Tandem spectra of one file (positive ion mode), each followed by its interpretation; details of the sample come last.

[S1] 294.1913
- 157.050 / 999 "C7H9O4+"
- 203.091 / 226
- 276.127 / 139
- 217.107 / 119 "C10H17O5+ (loss of C3H11NO)"
- 248.129 / 114
- 161.081 / 113 "C7H13O4+"
- 111.044 / 113 "C6H7O2+"
- 270.955 / 110
- 187.096 / 108
- 259.133 / 79
Interpretation: Ion formula probably C13H28NO6+. The call may need more than this one scan. (p = 0.51). Retention 0.5 min.

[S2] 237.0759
- 149.024 / 999 "C8H5O3+ (loss of C4H8O2)"
- 190.989 / 620
- 89.060 / 325 "C4H9O2+"
- 172.978 / 110
- 218.949 / 93
- 214.005 / 82
- 191.107 / 61
- 84.960 / 49
- 177.091 / 43
- 162.994 / 39
Interpretation: Likely formula C12H12O5 ([M+H]+, ion C12H13O5+). (p = 0.81). Retention 0.5 min.

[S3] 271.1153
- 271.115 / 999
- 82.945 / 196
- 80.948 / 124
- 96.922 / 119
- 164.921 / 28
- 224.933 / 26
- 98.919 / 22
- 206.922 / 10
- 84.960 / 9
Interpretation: Ion formula C11H20NaO6+; adduct and structure open. Another ion of the same compound would help confirm this. Retention 0.6 min.

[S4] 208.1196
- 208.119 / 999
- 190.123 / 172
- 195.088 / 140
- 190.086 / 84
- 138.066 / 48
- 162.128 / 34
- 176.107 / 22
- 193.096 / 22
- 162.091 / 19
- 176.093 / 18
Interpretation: Ion formula probably C9H14N5O+. The call may need more than this one scan. Retention 0.7 min.

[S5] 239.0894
- 239.089 / 999 "C10H16NaO5+ (precursor)"
- 89.060 / 569 "C4H9O2+"
- 133.086 / 253 "C6H13O3+"
- 221.129 / 31
- 221.093 / 30
- 177.113 / 26
- 179.106 / 24
- 123.080 / 21
- 115.039 / 21
- 175.111 / 20
Interpretation: Likely formula C10H16O5 ([M+Na]+, ion C10H16NaO5+). (p = 0.89). Retention 0.8 min.

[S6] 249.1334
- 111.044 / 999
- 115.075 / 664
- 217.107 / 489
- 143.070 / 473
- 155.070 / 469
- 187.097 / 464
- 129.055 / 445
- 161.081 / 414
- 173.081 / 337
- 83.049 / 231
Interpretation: Mass differences fit CH4O to 217.107. Formula candidates: C11H21O6+ (84% of fragment height). The first would be C11H20O6 as [M+H]+. Assuming C11H21O6+: main product ions: 217.107 C10H17O5+, 187.097 C9H15O4+, 173.081 C8H13O4+, 161.081 C7H13O4+, 155.070 C8H11O3+, 143.070 C7H11O3+, 129.055 C6H9O3+, 115.075 C6H11O2+, 111.044 C6H7O2+, 83.049 C5H7O+. Retention 1.9 min.

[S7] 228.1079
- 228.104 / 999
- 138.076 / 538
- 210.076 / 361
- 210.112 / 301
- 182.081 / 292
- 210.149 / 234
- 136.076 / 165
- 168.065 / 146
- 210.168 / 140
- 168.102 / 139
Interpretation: Not annotated. Retention 2.4 min.

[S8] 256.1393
- 89.060 / 999 "C4H9O2+"
- 239.149 / 755
- 133.086 / 735 "C6H13O3+"
- 177.112 / 92 "C8H17O4+ (loss of CH5NO3)"
- 151.097 / 66 "C6H15O4+"
- 195.123 / 51 "C8H19O5+ (loss of CH3NO2)"
- 107.070 / 15
- 87.044 / 15
Interpretation: Likely formula C9H18O7 ([M+NH4]+, ion C9H22NO7+). (p = 0.78). Retention 2.5 min.
Ranked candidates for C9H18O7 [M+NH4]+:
- O=C(O)OCCOCCOCCOCCO (0.47)
- other (0.53)

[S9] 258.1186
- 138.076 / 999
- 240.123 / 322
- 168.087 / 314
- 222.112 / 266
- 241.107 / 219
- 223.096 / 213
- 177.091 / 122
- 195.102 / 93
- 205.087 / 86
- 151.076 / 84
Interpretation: Unassigned. Retention 3.1 min.

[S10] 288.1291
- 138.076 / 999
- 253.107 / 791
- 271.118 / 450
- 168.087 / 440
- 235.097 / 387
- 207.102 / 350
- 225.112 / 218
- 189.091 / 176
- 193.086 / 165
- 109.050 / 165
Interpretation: Small ions: 109.050 C3H9O4+. Retention 3.7 min.

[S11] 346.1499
- 311.114 / 999
- 265.108 / 720 "C14H17O5+ (loss of CH7NO3)"
- 293.103 / 653 "C15H17O6+ (loss of 2 H2O + NH3)"
- 283.118 / 569 "C14H19O6+ (loss of CH5NO2)"
- 247.098 / 466
- 293.139 / 394
- 329.124 / 389 "C15H21O8+ (loss of NH3)"
- 219.102 / 380 "C13H15O3+"
- 311.150 / 286
- 275.093 / 264 "C15H15O5+ (loss of H9NO3)"
Interpretation: Likely formula C15H20O8 ([M+NH4]+, ion C15H24NO8+). (p = 1.00). Retention 3.8 min.

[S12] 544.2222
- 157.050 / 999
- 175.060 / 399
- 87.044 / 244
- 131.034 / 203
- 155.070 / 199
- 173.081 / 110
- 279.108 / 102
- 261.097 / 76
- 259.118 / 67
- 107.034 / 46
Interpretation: Small ions: 173.081 C8H13O4+, 157.050 C7H9O4+, 155.070 C8H11O3+, 131.034 C5H7O4+, 87.044 C4H7O2+. Retention 4.3 min.

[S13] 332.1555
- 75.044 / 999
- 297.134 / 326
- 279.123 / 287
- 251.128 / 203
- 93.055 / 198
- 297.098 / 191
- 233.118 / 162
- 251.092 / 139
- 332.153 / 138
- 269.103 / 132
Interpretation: Likely formula C11H22O10 ([M+NH4]+, ion C11H26NO10+). Retention 4.5 min.

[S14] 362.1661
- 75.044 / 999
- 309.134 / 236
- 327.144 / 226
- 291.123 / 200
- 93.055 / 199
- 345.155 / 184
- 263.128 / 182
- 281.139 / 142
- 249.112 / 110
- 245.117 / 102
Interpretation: Likely formula C12H24O11 ([M+NH4]+, ion C12H28NO11+). Retention 5.0 min.

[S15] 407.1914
- 89.060 / 999 "C4H9O2+"
- 133.086 / 546 "C6H13O3+"
- 173.081 / 475 "C8H13O4+"
- 155.070 / 187 "C8H11O3+"
- 87.044 / 153 "C4H7O2+"
- 99.081 / 145 "C6H11O+"
- 177.112 / 111 "C8H17O4+"
- 81.070 / 87 "C6H9+"
- 217.106 / 75 "C10H17O5+"
- 111.044 / 61 "C6H7O2+"
Interpretation: Likely formula C18H30O10 ([M+H]+, ion C18H31O10+). Likely class: Carboxylic acids and derivatives. (p = 0.85). Retention 6.0 min.
Ranked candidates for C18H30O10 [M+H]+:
- O=C(O)CCCCC(=O)OCCOCCOCCOC(=O)CCCCC(=O)O (0.27)
- other (0.73)

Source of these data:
Source given for the study: environmental samples
Acquired on: Q Exactive
Study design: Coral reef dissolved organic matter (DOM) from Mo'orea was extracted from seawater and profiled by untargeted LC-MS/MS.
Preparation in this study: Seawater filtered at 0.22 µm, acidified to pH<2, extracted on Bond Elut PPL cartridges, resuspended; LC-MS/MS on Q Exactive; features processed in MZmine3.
Material: seawater DOM (PPL extract)
Method: Q Exactive LC-MS/MS, PPL extract
Setting: coral reef, Mo'orea
Dataset: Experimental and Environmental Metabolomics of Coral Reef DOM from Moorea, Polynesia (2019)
